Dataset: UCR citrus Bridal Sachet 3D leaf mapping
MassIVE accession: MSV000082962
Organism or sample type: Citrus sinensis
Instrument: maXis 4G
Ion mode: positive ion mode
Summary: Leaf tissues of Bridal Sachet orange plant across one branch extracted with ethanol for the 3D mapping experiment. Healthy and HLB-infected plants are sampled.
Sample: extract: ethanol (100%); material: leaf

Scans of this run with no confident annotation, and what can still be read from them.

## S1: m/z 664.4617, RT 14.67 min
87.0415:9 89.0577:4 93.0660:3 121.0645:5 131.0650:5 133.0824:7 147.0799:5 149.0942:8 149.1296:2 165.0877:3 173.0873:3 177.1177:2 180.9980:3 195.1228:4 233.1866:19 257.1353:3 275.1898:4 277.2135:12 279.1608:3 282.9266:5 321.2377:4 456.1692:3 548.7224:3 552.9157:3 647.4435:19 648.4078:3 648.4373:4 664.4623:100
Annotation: Tentative composition C34H66NO11+. This scan alone may not settle the call.

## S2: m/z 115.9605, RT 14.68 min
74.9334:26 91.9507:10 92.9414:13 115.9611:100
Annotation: Reads as inorganic or metal-containing ion. This scan alone may not settle the call. (p = 0.78)

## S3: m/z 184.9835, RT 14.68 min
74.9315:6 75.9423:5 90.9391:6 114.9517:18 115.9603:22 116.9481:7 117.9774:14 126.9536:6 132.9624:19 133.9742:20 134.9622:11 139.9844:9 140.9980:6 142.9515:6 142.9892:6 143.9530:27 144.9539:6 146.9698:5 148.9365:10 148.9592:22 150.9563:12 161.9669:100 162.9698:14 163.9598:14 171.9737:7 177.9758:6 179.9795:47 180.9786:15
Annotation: Reads as inorganic or metal-containing ion. (p = 0.80)

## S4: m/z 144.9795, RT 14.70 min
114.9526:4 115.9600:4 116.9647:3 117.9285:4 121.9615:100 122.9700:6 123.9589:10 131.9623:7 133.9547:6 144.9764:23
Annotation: Reads as inorganic or metal-containing ion. This scan alone may not settle the call. (p = 0.76)

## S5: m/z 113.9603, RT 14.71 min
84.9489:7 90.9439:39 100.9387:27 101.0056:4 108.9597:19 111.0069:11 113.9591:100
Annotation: Reads as inorganic or metal-containing ion. This scan alone may not settle the call. (p = 0.70)

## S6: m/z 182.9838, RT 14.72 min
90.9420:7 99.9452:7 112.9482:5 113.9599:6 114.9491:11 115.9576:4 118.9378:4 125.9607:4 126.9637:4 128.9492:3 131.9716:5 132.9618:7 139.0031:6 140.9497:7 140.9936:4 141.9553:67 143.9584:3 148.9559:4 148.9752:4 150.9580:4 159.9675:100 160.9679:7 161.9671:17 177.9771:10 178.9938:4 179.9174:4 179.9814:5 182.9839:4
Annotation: Reads as inorganic or metal-containing ion. (p = 0.80)

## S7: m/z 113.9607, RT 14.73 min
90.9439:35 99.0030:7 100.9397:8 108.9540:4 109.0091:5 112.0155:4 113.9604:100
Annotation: Reads as inorganic or metal-containing ion. (p = 0.80)

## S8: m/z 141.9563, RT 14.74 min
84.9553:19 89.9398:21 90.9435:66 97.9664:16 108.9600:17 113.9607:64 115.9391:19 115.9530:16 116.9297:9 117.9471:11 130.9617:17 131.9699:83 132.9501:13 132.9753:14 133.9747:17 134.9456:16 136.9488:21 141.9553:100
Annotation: Reads as inorganic or metal-containing ion. (p = 0.80)

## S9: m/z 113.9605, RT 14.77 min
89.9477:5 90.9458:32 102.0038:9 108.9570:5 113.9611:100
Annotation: Reads as inorganic or metal-containing ion. (p = 0.80)

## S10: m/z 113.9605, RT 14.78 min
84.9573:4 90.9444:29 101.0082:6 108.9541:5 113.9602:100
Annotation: Reads as inorganic or metal-containing ion. (p = 0.80)

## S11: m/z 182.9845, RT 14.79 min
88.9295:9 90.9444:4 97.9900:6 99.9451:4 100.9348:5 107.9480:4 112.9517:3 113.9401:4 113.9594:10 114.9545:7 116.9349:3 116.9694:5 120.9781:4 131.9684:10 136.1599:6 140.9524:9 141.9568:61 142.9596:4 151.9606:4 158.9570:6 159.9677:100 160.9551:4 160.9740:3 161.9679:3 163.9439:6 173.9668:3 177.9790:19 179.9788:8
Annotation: Reads as inorganic or metal-containing ion. (p = 0.80)

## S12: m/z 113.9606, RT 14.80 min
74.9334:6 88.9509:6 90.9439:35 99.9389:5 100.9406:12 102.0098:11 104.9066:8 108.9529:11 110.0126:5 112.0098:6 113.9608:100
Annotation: Reads as inorganic or metal-containing ion. This scan alone may not settle the call. (p = 0.75)

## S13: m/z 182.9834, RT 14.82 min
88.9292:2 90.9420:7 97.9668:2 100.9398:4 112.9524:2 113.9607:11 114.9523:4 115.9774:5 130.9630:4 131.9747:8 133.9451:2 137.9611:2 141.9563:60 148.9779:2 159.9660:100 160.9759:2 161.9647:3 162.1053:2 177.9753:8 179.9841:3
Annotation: Reads as inorganic or metal-containing ion. (p = 0.80)

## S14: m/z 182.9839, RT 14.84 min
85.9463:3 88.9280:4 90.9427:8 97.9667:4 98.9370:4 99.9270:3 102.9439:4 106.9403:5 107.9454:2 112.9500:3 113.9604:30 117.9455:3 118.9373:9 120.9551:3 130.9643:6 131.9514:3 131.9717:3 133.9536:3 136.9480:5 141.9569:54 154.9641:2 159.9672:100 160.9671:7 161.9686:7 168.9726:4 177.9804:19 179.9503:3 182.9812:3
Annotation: Reads as inorganic or metal-containing ion. (p = 0.80)

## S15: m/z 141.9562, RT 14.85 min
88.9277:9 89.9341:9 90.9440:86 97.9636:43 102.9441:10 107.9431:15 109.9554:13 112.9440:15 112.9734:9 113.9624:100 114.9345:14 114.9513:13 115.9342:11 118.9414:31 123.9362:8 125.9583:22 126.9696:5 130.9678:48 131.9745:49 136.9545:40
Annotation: Reads as inorganic or metal-containing ion. (p = 0.80)

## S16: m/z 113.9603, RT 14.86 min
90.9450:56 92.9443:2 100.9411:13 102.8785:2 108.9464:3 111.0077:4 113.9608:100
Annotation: Reads as inorganic or metal-containing ion. This scan alone may not settle the call. (p = 0.53)

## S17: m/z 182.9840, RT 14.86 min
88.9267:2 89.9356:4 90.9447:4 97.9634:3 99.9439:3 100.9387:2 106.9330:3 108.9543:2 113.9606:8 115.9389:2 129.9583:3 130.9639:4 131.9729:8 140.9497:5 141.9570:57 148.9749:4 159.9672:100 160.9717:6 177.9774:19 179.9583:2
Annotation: Reads as inorganic or metal-containing ion. (p = 0.80)

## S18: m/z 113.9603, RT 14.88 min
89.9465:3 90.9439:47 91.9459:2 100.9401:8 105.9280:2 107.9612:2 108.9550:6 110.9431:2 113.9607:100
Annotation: Reads as inorganic or metal-containing ion. This scan alone may not settle the call. (p = 0.77)

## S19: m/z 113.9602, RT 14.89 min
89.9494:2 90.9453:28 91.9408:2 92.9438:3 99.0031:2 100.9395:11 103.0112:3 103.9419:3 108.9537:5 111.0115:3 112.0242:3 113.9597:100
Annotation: Reads as inorganic or metal-containing ion. (p = 0.80)

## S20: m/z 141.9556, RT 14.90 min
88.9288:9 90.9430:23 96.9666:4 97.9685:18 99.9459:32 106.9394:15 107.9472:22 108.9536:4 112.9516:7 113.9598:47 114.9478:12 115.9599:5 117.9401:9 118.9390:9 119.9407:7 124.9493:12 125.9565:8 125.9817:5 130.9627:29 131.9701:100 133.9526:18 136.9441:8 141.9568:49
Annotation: Reads as inorganic or metal-containing ion. (p = 0.80)
